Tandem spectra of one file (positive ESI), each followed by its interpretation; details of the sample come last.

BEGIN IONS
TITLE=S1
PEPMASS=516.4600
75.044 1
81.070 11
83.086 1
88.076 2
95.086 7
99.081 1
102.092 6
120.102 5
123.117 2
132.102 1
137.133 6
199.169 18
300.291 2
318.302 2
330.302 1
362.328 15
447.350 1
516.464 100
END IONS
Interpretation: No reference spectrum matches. Formula: undetermined. Low-mass fragments fit 137.133 C10H17+, 123.117 C9H15+, 120.102 C5H14NO2+, 102.092 C5H12NO+, 95.086 C7H11+, 88.076 C4H10NO+, 81.070 C6H9+. RT = 783 s

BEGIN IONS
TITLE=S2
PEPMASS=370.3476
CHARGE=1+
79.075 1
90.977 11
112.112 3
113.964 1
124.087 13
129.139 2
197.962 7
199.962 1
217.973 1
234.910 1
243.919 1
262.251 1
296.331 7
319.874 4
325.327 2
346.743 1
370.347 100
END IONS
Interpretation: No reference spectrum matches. Formula: undetermined. Losses from the precursor: CH3NO to 325.327. Low-mass fragments fit 129.139 C7H17N2+, 124.087 C6H10N3+, 112.112 C7H14N+. RT = 785 s

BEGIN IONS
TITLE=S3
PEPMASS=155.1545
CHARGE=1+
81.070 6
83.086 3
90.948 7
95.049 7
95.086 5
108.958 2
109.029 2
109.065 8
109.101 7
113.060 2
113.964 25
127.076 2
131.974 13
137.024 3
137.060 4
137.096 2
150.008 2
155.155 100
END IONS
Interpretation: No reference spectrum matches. Formula: undetermined. Low-mass fragments fit 109.101 C8H13+, 95.086 C7H11+, 83.086 C6H11+, 81.070 C6H9+. RT = 867 s

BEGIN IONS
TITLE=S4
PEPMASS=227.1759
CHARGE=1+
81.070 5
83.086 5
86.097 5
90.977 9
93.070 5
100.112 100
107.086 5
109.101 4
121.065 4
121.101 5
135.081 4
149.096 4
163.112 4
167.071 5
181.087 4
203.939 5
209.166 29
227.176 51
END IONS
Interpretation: C12H23N2O2+; most likely C12H22N2O2 as [M+H]+. No structure assigned. RT = 897 s.
Peaks:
  227.176 = C12H23N2O2+ precursor
  209.166 = C12H21N2O+ (H2O lost)
  149.096 = C10H13O+ (C2H10N2O lost)
  121.101 = C9H13+
  107.086 = C8H11+
  100.112 = C6H14N+
  93.070 = C7H9+
  86.097 = C5H12N+
  83.086 = C6H11+
  81.070 = C6H9+
Ranked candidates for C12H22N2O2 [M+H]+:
  1,8-diazacyclotetradecane-2,7-dione, O=C1CCCCC(=O)NCCCCCCN1: 36%
  other: 64%

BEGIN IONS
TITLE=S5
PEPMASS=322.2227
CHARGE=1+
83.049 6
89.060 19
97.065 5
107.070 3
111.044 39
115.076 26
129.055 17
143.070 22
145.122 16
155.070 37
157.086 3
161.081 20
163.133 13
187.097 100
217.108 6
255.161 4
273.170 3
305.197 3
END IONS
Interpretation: The ion is C15H32NO6+. RT = 793 s.
Peaks:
  163.133 = C8H19O3+
  161.081 = C7H13O4+
  155.070 = C8H11O3+
  145.122 = C8H17O2+
  143.070 = C7H11O3+
  129.055 = C6H9O3+
  115.076 = C6H11O2+
  111.044 = C6H7O2+
  97.065 = C6H9O+
  89.060 = C4H9O2+
  83.049 = C5H7O+

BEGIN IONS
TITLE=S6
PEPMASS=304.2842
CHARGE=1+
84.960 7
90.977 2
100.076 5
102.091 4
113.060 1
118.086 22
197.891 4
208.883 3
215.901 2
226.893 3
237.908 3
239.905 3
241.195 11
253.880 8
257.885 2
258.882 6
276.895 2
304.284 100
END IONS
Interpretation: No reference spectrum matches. Formula: undetermined. Low-mass fragments fit 118.086 C5H12NO2+, 102.091 C5H12NO+, 100.076 C5H10NO+. RT = 792 s

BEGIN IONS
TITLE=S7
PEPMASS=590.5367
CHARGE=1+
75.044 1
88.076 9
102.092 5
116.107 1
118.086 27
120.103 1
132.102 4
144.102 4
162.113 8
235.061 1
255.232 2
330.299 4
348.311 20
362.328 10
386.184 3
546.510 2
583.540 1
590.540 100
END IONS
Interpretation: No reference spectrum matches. Formula candidates: C34H72NO6+ (score 0.84, explains 80%). Under C34H72NO6+: fragments: 546.510 C32H68NO5+, 362.328 C20H44NO4+, 348.311 C19H42NO4+, 255.232 C16H31O2+, 162.113 C7H16NO3+, 75.044 C3H7O2+. RT = 778 s

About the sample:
Source given for the study: environmental samples
Instrument: Q Exactive
Material: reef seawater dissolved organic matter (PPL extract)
Extract: solid-phase extraction (PPL)
Setting: coral reef, Moorea
Dataset: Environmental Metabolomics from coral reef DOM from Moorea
